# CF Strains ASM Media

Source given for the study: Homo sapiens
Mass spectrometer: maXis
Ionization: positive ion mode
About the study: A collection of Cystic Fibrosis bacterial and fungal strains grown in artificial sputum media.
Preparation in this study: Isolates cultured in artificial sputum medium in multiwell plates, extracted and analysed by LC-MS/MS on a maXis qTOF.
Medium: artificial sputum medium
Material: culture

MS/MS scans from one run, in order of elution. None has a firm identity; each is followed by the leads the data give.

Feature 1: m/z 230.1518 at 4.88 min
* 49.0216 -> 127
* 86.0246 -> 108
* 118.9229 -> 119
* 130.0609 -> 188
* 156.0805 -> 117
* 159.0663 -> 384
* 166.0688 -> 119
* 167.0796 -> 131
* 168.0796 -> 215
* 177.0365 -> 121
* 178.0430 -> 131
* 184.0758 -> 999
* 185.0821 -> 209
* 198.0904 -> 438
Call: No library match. Formula: undetermined. By mass alone: 156.0805 C11H10N+, 86.0246 C3H4NO2+.

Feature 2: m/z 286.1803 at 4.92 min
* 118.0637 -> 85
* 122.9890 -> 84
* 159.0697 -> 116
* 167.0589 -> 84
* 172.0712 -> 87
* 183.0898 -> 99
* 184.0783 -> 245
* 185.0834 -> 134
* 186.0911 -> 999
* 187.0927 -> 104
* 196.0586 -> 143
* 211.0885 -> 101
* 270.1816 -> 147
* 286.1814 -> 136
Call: Likely formula C18H23NO2 ([M+H]+, ion C18H24NO2+). Estimated probability 0.84.
Possible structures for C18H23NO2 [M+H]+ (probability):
COC(=O)c1ccccc1N=CC=C(C)CCC=C(C)C 19%
something else 81%
Assigned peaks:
186.0911 C12H12NO+
286.1814 precursor

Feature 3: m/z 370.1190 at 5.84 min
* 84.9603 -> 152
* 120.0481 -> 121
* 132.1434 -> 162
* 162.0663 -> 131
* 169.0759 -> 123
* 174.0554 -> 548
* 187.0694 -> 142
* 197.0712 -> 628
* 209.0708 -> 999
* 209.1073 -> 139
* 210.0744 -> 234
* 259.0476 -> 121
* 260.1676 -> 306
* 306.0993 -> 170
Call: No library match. Formula: undetermined.

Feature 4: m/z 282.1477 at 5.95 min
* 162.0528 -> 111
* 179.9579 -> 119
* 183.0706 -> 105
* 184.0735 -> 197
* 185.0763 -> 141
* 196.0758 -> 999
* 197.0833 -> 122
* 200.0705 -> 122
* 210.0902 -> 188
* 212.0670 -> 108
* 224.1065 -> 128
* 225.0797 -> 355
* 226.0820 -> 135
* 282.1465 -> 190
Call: Tentative composition C18H20NO2+. Estimated probability 0.58.
Assigned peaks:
196.0758 C13H10NO+
200.0705 C12H10NO2+
210.0902 C14H12NO+
224.1065 C15H14NO+
282.1465 precursor

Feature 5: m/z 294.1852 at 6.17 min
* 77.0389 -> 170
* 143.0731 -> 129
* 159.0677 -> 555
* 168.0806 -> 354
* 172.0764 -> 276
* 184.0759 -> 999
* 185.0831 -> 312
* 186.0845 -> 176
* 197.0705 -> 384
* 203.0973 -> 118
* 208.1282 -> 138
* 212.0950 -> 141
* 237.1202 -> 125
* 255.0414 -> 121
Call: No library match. Formula: undetermined. By mass alone: 77.0389 C6H5+.

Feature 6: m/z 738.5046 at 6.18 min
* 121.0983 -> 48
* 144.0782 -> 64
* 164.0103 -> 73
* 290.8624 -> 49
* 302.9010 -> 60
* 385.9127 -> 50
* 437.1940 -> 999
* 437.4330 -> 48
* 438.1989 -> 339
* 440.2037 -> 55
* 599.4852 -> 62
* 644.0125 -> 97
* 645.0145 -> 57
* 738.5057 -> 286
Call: A weak lead: PE 34:2, C39H74NO8P, [M+Na]+. Estimated probability 0.57.
Assigned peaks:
144.0782 C8H11NNa+
437.4330 C29H57O2+
738.5057 precursor

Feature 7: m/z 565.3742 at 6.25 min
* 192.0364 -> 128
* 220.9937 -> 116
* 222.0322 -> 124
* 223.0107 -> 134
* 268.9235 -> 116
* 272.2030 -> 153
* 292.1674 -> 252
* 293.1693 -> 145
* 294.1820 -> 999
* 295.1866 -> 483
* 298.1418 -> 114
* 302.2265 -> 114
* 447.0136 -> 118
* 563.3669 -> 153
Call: Tentative composition C36H50N2NaO2+. This ion alone may not settle the call. Some main peaks are unassigned, so the spectrum may be mixed.

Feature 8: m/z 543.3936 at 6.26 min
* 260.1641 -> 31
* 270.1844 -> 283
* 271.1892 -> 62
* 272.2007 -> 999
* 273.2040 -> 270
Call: Tentative composition C36H51N2O2+. Estimated probability 0.82.
Assigned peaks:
270.1844 C18H24NO+
272.2007 C18H26NO+

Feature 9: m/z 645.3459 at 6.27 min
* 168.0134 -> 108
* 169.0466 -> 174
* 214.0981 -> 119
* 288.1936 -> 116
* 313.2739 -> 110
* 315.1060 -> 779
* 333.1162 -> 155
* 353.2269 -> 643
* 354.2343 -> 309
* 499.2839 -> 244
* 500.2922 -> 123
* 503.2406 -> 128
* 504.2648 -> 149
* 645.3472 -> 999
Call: Tentative composition C30H54NaO13+. Estimated probability 0.83.
Possible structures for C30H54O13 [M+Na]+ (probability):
CCCCCCCC(CC(=O)OC(CCCCC)CC(=O)O)OC1OC(C)C(O)C(O)C1OC1OC(C)C(O)C(O)C1O 10%
CCCCCCC(CC(=O)O)OC(=O)CC(CCCCCC)OC1OC(C)C(O)C(O)C1OC1OC(C)C(O)C(O)C1O 10%
CCCCCCCC(CC(=O)O)OC(=O)CC(CCCCC)OC1OC(C)C(O)C(O)C1OC1OC(C)C(O)C(O)C1O 5%
something else 75%
Assigned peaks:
169.0466 C6H10NaO4+
313.2739 C19H37O3+
499.2839 C24H44NaO9+
645.3472 precursor

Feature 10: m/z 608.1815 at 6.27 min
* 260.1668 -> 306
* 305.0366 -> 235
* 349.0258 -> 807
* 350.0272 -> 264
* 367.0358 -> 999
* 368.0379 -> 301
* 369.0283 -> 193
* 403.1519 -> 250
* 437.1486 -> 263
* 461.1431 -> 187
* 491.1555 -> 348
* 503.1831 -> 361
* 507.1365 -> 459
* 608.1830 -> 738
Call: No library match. Formula: undetermined.

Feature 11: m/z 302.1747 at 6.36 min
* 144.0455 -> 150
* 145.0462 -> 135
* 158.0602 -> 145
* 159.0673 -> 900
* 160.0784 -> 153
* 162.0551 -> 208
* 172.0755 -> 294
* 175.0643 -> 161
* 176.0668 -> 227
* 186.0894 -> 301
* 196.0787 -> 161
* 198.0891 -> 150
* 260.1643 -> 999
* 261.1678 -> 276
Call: Likely formula C18H23NO3 ([M+H]+, ion C18H24NO3+). Estimated probability 0.74.
Assigned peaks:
144.0455 C9H6NO+
158.0602 C10H8NO+
162.0551 C9H8NO2+
172.0755 C11H10NO+
260.1643 C16H22NO2+

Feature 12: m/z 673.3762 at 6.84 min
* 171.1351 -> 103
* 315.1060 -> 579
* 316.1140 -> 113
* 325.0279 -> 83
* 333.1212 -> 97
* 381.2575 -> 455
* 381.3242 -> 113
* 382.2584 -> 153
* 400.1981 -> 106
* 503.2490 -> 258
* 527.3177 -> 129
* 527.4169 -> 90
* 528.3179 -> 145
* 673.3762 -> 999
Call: Likely formula C32H58O13 ([M+Na]+, ion C32H58NaO13+). Estimated probability 0.77.
Possible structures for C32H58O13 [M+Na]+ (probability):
Rha-Rha-C10-C10, CCCCCCCC(CC(=O)O)OC(=O)CC(CCCCCCC)OC1OC(C)C(O)C(O)C1OC1OC(C)C(O)C(O)C1O 38%
CCCCCC(C)C(CC(=O)O)OC(=O)CC(OC1OC(C)C(O)C(O)C1OC1OC(C)C(O)C(O)C1O)C(C)CCCCC 8%
CCCCCCCC(CC(=O)O)OC(=O)CC(CCCCCCC)OC1OC(C)C(O)C(OC2OC(C)C(O)C(O)C2O)C1O 8%
something else 46%
Assigned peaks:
527.3177 C26H48NaO9+
673.3762 precursor

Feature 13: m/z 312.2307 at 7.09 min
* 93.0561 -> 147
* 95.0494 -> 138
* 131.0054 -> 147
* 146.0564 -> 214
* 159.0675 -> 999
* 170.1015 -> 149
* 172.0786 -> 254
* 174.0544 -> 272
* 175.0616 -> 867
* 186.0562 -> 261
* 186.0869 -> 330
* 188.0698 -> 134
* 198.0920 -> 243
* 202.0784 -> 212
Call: Tentative composition C21H30NO+. This scan alone may not settle the call. Some main peaks are unassigned, so the spectrum may be mixed.

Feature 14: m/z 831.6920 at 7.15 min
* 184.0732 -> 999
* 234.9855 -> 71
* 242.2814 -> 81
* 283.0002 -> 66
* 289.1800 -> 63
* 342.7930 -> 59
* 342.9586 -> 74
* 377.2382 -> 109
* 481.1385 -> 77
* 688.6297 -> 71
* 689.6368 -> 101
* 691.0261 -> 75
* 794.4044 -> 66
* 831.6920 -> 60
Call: A weak lead: SM 42:1;O3, C47H95N2O7P, [M+H]+. Estimated probability 0.58.
Assigned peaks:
184.0732 C5H15NO4P+
289.1800 C18H25O3+
831.6920 precursor

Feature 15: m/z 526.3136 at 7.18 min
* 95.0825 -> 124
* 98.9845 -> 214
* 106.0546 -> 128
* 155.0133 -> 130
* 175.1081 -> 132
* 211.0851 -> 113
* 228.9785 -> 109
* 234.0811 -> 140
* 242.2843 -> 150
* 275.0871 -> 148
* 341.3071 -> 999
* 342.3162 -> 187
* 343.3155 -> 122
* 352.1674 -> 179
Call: A weak lead: LPS 18:0, C24H48NO9P, [M+H]+. Estimated probability 0.58.
Assigned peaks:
98.9845 H4O4P+
242.2843 C16H36N+
341.3071 C21H41O3+

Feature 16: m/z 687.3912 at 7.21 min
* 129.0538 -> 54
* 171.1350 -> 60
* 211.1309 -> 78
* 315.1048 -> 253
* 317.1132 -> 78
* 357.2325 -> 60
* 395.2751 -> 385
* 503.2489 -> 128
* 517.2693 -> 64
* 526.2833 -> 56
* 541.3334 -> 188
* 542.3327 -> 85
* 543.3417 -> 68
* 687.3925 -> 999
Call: Tentative composition C33H60NaO13+. Estimated probability 0.65.
Assigned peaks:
129.0538 C6H9O3+
211.1309 C10H20NaO3+
315.1048 C12H20NaO8+
395.2751 C21H40NaO5+
541.3334 C27H50NaO9+
543.3417 C25H51O12+
687.3925 precursor

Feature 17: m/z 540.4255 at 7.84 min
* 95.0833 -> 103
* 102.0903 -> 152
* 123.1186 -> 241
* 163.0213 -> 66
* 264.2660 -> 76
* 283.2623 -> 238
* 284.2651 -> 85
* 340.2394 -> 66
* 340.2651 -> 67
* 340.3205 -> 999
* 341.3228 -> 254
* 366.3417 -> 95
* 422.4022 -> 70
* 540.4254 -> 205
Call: Tentative composition C31H58NO6+. Estimated probability 0.84.
Assigned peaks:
102.0903 C5H12NO+
283.2623 C18H35O2+
340.3205 C21H42NO2+
422.4022 C27H52NO2+
540.4254 precursor

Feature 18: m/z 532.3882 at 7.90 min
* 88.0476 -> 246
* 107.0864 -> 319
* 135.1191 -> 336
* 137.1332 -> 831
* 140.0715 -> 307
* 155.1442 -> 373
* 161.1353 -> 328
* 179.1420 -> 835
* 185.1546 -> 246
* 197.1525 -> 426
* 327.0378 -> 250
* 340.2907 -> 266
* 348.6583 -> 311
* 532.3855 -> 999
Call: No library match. Formula: undetermined. By mass alone: 155.1442 C10H19O+, 140.0715 C7H10NO2+, 137.1332 C10H17+, 107.0864 C8H11+.

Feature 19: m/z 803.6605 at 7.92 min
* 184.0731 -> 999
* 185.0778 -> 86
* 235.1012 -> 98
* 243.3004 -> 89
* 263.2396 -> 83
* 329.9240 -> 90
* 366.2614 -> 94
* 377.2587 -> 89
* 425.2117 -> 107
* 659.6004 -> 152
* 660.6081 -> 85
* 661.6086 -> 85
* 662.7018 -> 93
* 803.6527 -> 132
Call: Tentative composition C45H92N2O7P+. This scan alone may not settle the call. Estimated probability 0.71.
Assigned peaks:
184.0731 C5H15NO4P+
660.6081 C39H83NO4P+

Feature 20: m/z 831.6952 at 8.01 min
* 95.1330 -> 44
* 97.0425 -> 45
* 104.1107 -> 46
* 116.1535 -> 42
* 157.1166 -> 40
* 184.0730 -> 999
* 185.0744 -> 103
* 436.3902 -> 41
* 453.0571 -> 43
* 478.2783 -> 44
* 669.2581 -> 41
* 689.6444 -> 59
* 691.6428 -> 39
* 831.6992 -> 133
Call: Likely formula C47H95N2O7P ([M+H]+, ion C47H96N2O7P+). Estimated probability 0.75.
Assigned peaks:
184.0730 C5H15NO4P+
831.6992 precursor

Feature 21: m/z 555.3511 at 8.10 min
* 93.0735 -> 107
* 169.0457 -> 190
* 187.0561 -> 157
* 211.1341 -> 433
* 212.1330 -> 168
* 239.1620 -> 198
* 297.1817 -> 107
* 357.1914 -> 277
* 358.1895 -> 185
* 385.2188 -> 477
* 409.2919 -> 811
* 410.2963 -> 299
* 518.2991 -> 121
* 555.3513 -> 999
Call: Tentative composition C28H52NaO9+. Estimated probability 0.58.
Assigned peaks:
211.1341 C12H19O3+
239.1620 C12H24NaO3+
385.2188 C18H34NaO7+
409.2919 C22H42NaO5+
555.3513 precursor

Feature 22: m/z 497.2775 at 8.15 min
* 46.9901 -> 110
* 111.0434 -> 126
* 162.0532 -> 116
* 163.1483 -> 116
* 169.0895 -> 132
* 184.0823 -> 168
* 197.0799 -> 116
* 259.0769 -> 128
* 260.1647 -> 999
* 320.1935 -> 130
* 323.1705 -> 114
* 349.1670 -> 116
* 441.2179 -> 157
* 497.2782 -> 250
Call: Tentative composition C28H43NaO4P+. This ion alone may not settle the call. Estimated probability 0.62.
Assigned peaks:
163.1483 C12H19+
441.2179 C24H35NaO4P+
497.2782 precursor

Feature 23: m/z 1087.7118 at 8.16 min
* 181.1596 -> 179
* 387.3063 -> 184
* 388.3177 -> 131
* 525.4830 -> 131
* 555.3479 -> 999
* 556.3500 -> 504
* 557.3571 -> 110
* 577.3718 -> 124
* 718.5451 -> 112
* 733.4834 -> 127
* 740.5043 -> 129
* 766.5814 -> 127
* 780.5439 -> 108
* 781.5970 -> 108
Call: Tentative composition C56H104NaO18+. This scan alone may not settle the call. Some main peaks are unassigned, so the spectrum may be mixed.

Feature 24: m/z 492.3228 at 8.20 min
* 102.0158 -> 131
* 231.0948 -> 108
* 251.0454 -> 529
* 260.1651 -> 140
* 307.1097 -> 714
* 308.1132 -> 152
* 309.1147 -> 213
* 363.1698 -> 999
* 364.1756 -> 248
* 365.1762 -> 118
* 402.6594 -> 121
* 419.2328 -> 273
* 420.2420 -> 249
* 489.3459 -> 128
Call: Tentative composition C30H42N3O3+. Estimated probability 0.51.
Assigned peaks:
260.1651 C16H22NO2+
307.1097 C18H15N2O3+
363.1698 C22H23N2O3+
419.2328 C26H31N2O3+

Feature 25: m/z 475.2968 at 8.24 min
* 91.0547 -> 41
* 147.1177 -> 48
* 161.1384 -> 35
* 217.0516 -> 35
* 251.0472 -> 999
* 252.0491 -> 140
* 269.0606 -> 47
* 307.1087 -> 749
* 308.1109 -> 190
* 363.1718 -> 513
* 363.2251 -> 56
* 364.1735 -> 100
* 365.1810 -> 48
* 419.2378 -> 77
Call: Likely formula C28H43O4P ([M+H]+, ion C28H44O4P+). Class: Organic phosphoric acids and derivatives. Estimated probability 0.86.
Possible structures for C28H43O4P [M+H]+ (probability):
bis(2,4-ditert-butylphenyl) hydrogen phosphate, CC(C)(C)c1ccc(OP(=O)(O)Oc2ccc(C(C)(C)C)cc2C(C)(C)C)c(C(C)(C)C)c1 30%
bis(2,6-ditert-butylphenyl) hydrogen phosphate, CC(C)(C)c1cccc(C(C)(C)C)c1OP(=O)(O)Oc1c(C(C)(C)C)cccc1C(C)(C)C 7%
CC(C)(C)CC(C)(C)c1ccc(OP(=O)(O)Oc2ccc(C(C)(C)CC(C)(C)C)cc2)cc1 4%
bis(3,5-ditert-butylphenyl) hydrogen phosphate, CC(C)(C)c1cc(OP(=O)(O)Oc2cc(C(C)(C)C)cc(C(C)(C)C)c2)cc(C(C)(C)C)c1 3%
something else 56%
Assigned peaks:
91.0547 C7H7+
147.1177 C11H15+
307.1087 C16H20O4P+
363.1718 C20H28O4P+
419.2378 C24H36O4P+

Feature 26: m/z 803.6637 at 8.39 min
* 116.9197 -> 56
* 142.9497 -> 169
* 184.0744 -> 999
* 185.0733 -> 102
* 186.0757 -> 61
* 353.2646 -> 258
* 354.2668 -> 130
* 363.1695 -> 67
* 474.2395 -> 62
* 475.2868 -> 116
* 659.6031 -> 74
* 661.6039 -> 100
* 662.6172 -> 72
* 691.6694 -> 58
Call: Tentative composition C45H92N2O7P+. Estimated probability 0.82.
Assigned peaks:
186.0757 C8H12NO4+
662.6172 C39H85NO4P+
691.6694 C44H87N2O3+

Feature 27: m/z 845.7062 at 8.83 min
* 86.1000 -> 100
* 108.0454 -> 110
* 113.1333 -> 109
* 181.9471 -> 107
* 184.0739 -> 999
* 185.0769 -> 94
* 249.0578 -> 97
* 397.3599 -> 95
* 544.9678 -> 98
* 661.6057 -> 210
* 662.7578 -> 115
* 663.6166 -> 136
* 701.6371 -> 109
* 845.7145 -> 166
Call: A weak lead: PC O-40:2, C48H94NO7P, [M+NH4]+. This scan alone may not settle the call. Estimated probability 0.68.
Assigned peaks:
108.0454 C6H6NO+
113.1333 C8H17+
181.9471 C2HNO7P+
184.0739 C5H15NO4P+
662.7578 C46H96N+
845.7145 precursor

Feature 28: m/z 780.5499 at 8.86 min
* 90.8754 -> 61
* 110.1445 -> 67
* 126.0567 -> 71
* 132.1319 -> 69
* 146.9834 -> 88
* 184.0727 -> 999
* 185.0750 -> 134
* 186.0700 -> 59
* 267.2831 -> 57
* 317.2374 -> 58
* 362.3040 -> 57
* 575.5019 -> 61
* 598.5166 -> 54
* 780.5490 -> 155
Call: Likely formula C44H78NO8P ([M+H]+, ion C44H79NO8P+). Estimated probability 0.75.
Assigned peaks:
146.9834 C4H4O4P+
184.0727 C5H15NO4P+
362.3040 C23H40NO2+
575.5019 C37H67O4+
780.5490 precursor

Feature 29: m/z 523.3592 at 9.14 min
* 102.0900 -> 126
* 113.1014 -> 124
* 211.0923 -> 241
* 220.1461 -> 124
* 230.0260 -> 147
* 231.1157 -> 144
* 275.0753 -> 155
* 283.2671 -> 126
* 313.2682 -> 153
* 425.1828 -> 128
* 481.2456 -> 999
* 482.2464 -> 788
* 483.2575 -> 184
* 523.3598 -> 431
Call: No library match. Formula: undetermined.
